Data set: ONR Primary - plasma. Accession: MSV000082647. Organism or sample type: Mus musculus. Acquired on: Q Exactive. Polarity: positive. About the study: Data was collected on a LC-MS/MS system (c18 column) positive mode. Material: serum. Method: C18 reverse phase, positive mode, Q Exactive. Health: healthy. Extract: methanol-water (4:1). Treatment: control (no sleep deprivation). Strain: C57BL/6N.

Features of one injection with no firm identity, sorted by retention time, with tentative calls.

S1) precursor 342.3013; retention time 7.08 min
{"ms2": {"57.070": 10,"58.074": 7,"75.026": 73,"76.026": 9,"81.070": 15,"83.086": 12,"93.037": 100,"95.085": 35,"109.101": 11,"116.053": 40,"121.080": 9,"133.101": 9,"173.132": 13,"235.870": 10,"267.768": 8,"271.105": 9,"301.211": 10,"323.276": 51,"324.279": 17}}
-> Low-mass fragments fit 133.101 C10H13+, 109.101 C8H13+, 95.085 C7H11+, 83.086 C6H11+, 81.070 C6H9+, 57.070 C4H9+.

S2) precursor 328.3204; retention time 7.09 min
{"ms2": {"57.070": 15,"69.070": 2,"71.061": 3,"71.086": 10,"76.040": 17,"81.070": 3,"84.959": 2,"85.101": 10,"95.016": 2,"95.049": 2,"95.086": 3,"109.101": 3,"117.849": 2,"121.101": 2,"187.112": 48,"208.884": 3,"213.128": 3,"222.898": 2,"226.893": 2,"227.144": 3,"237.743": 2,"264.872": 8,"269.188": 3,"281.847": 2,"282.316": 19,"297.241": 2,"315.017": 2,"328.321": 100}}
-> Ion C20H42NO2+, likely [M+H]+ of C20H41NO2; structure open. Class: Carboxylic acids and derivatives.
Candidates for C20H41NO2 [M+H]+, with the chance of each: 2-(octadecylamino)acetic acid, CCCCCCCCCCCCCCCCCCNCC(=O)O (21%) | not listed (79%)
Peak assignments: 57.070 C4H9+ | 69.070 C5H9+ | 71.086 C5H11+ | 76.040 C2H6NO2+ | 81.070 C6H9+ | 85.101 C6H13+ | 95.049 C6H7O+ | 95.086 C7H11+ | 109.101 C8H13+ | 121.101 C9H13+ | 282.316 C19H40N+ | 328.321 precursor

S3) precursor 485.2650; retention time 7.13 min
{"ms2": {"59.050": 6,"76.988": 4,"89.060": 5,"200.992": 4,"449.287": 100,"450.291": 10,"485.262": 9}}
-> Low-mass fragments fit 89.060 C4H9O2+, 59.050 C3H7O+.

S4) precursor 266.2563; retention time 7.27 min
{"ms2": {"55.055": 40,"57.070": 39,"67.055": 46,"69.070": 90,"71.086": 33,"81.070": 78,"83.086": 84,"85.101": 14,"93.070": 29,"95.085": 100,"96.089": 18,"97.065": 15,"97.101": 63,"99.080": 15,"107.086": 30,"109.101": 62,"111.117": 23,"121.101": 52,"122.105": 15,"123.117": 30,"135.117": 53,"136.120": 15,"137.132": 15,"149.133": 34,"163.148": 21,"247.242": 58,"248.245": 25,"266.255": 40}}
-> Tentatively the lipid FA 18:1 (C18H34O2, [M+H-H2O]+). What was isolated is the M+1 isotope of that ion.

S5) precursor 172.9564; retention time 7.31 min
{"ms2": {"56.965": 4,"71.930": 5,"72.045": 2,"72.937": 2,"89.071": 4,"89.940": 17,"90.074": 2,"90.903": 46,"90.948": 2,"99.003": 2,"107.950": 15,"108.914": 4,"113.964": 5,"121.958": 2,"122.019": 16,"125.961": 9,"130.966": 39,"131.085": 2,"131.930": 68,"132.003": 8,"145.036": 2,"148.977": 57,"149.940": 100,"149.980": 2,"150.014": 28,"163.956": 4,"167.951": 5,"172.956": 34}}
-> Reads as inorganic or metal-containing ion.

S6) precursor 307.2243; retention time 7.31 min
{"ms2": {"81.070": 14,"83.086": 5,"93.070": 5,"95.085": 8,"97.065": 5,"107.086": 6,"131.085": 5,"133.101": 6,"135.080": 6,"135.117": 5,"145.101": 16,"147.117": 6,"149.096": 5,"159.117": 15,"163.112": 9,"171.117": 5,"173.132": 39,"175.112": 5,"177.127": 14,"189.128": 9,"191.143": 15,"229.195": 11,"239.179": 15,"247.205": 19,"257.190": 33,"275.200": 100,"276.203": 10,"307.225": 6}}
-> Low-mass fragments fit 107.086 C8H11+, 97.065 C6H9O+, 95.085 C7H11+, 83.086 C6H11+, 81.070 C6H9+.

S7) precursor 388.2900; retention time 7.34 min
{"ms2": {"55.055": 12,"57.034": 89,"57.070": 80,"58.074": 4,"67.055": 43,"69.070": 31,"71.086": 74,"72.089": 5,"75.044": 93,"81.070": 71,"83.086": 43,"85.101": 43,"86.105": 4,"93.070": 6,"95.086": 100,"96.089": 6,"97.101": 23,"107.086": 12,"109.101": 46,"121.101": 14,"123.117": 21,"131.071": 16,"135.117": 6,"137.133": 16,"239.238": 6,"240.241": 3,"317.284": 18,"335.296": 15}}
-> Low-mass fragments fit 137.133 C10H17+, 135.117 C10H15+, 131.071 C6H11O3+, 123.117 C9H15+, 121.101 C9H13+, 109.101 C8H13+, 107.086 C8H11+, 97.101 C7H13+, 95.086 C7H11+, 93.070 C7H9+, 85.101 C6H13+, 83.086 C6H11+, 81.070 C6H9+, 75.044 C3H7O2+, 71.086 C5H11+, 69.070 C5H9+, 67.055 C5H7+, 57.070 C4H9+, 57.034 C3H5O+, 55.055 C4H7+.

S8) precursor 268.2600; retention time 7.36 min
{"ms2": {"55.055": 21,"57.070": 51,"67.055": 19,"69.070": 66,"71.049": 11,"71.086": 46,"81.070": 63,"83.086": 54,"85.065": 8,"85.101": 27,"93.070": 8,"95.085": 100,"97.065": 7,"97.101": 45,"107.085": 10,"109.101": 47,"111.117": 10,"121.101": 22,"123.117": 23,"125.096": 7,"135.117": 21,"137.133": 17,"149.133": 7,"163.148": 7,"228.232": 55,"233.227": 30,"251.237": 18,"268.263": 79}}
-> Low-mass fragments fit 67.055 C5H7+, 57.070 C4H9+, 55.055 C4H7+.

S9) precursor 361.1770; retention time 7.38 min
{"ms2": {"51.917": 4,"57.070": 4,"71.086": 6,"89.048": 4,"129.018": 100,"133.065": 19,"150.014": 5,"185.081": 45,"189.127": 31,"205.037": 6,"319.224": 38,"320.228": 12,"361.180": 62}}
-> Low-mass fragments fit 129.018 C5H5O4+, 71.086 C5H11+.

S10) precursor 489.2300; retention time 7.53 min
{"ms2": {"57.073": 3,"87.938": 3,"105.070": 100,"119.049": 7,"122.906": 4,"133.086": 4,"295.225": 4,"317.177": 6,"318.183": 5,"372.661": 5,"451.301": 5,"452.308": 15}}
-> Formula candidates: C27H37O6S+, score 0.17; C21H38NaO11+, score 0.17. Low-mass fragments fit 105.070 C8H9+.

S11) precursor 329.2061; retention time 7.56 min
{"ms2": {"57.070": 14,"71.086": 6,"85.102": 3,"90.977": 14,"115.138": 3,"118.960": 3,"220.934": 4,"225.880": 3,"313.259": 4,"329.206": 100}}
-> Low-mass fragments fit 85.102 C6H13+, 71.086 C5H11+, 57.070 C4H9+.

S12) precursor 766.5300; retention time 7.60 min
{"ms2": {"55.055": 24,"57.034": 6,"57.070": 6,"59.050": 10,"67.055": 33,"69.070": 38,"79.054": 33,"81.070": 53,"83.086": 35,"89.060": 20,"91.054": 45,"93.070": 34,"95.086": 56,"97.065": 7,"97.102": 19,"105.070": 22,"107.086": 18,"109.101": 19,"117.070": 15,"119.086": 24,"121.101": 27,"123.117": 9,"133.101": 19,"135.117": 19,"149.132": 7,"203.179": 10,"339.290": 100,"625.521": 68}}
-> Best ion formula, uncertain: C39H76NO13+. This spectrum alone may not be enough to confirm it.
Candidates for C39H72O13 [M+NH4]+, with the chance of each: CCCCCCCCCc1ccc(OCCOCCOCCOCCOCCOCCOCCOCCOCCOCCOCCOCCO)cc1 (25%) | not listed (75%)
Peak assignments: 55.055 C4H7+ | 57.034 C3H5O+ | 57.070 C4H9+ | 59.050 C3H7O+ | 67.055 C5H7+ | 69.070 C5H9+ | 79.054 C6H7+ | 81.070 C6H9+ | 83.086 C6H11+ | 89.060 C4H9O2+ | 91.054 C7H7+ | 93.070 C7H9+ | 95.086 C7H11+ | 97.065 C6H9O+ | 97.102 C7H13+ | 105.070 C8H9+ | 107.086 C8H11+ | 109.101 C8H13+ | 117.070 C9H9+ | 119.086 C9H11+ | 121.101 C9H13+ | 123.117 C9H15+ | 133.101 C10H13+ | 135.117 C10H15+ | 149.132 C11H17+ | 203.179 C15H23+ | 339.290 C21H39O3+

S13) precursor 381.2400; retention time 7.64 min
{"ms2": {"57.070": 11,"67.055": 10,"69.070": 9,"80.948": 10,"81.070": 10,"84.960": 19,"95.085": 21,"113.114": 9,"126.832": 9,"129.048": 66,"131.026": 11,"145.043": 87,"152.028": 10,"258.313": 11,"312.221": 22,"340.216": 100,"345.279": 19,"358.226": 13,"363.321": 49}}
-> Low-mass fragments fit 95.085 C7H11+, 81.070 C6H9+, 69.070 C5H9+, 67.055 C5H7+, 57.070 C4H9+.

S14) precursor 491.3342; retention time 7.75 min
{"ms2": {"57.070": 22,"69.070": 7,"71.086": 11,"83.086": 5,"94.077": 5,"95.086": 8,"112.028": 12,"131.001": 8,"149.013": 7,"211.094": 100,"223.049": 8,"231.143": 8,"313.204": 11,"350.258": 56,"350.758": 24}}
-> Low-mass fragments fit 95.086 C7H11+, 71.086 C5H11+, 69.070 C5H9+, 57.070 C4H9+.

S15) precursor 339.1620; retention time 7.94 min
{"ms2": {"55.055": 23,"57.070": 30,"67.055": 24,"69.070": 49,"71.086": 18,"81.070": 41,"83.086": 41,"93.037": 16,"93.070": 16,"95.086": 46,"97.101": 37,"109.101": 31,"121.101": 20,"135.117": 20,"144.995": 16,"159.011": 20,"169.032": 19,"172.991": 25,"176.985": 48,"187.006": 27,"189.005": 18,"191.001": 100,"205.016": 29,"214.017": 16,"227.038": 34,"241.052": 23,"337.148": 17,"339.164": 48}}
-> Low-mass fragments fit 135.117 C10H15+, 121.101 C9H13+, 109.101 C8H13+, 97.101 C7H13+, 95.086 C7H11+, 93.070 C7H9+, 83.086 C6H11+, 81.070 C6H9+, 71.086 C5H11+, 69.070 C5H9+, 67.055 C5H7+, 57.070 C4H9+, 55.055 C4H7+.

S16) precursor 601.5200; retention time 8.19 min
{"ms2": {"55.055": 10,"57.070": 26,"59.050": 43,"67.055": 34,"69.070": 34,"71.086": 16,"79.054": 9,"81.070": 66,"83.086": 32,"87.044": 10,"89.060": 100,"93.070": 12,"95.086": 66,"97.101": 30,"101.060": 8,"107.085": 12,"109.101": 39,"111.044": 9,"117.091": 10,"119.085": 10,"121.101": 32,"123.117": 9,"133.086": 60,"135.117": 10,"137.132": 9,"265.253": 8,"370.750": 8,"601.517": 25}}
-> Best ion formula, uncertain: C39H69O4+.
Peak assignments: 55.055 C4H7+ | 57.070 C4H9+ | 59.050 C3H7O+ | 67.055 C5H7+ | 69.070 C5H9+ | 71.086 C5H11+ | 79.054 C6H7+ | 81.070 C6H9+ | 83.086 C6H11+ | 87.044 C4H7O2+ | 93.070 C7H9+ | 95.086 C7H11+ | 97.101 C7H13+ | 101.060 C5H9O2+ | 107.085 C8H11+ | 109.101 C8H13+ | 111.044 C6H7O2+ | 117.091 C6H13O2+ | 119.085 C9H11+ | 121.101 C9H13+ | 123.117 C9H15+ | 135.117 C10H15+ | 137.132 C10H17+ | 265.253 C18H33O+ | 601.517 precursor

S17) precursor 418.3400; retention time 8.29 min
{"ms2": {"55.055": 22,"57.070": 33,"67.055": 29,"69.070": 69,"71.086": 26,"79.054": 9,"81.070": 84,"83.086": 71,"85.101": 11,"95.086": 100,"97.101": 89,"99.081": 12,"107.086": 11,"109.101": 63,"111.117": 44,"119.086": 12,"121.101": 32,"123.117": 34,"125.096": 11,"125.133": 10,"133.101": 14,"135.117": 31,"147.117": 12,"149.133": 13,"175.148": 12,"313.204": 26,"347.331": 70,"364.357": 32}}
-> Low-mass fragments fit 149.133 C11H17+, 147.117 C11H15+, 135.117 C10H15+, 133.101 C10H13+, 125.133 C9H17+, 125.096 C8H13O+, 123.117 C9H15+, 121.101 C9H13+, 119.086 C9H11+, 111.117 C8H15+, 109.101 C8H13+, 107.086 C8H11+, 99.081 C6H11O+, 97.101 C7H13+, 95.086 C7H11+, 85.101 C6H13+, 83.086 C6H11+, 81.070 C6H9+, 79.054 C6H7+, 71.086 C5H11+, 69.070 C5H9+, 67.055 C5H7+, 57.070 C4H9+, 55.055 C4H7+.

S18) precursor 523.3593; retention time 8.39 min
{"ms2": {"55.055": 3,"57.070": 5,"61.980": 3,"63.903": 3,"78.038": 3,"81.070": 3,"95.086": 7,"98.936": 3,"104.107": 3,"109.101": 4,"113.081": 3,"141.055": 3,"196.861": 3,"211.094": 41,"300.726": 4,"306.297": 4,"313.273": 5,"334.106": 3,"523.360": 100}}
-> Best ion formula, uncertain: C28H52NaO7+.
Peak assignments: 55.055 C4H7+ | 57.070 C4H9+ | 81.070 C6H9+ | 95.086 C7H11+ | 109.101 C8H13+ | 141.055 C7H9O3+ | 211.094 C9H16NaO4+ | 313.273 C19H37O3+ | 523.360 precursor

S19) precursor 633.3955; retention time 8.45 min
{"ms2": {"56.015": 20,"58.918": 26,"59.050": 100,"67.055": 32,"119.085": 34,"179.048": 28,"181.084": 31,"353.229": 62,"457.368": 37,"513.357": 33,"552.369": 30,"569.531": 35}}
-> Low-mass fragments fit 119.085 C9H11+, 67.055 C5H7+, 59.050 C3H7O+.
